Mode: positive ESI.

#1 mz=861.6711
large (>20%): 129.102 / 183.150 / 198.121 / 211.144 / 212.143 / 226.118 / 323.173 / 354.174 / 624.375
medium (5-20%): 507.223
Unknown. Eluted at 297 s.

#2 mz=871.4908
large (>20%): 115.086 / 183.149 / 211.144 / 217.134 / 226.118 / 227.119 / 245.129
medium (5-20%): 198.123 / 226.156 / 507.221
By mass alone: 115.086 C5H11N2O+. Eluted at 304 s.

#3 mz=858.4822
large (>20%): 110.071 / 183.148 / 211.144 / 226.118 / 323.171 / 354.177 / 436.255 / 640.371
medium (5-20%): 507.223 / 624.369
Unknown. Eluted at 305 s.

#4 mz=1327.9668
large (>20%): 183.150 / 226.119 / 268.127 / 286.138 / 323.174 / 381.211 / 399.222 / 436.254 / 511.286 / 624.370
Unknown. Eluted at 313 s.

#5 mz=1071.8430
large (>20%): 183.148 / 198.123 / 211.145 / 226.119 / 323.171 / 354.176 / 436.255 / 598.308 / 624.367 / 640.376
Unknown. Eluted at 322 s.

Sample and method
Source: Homo sapiens
Mass spectrometer: maXis
Sample: material: breast milk; clinical group: healthy; method: positive ESI, C18 RP-UPLC, maXis Impact, 5 uL injection; extract: methanol-water (4:1)
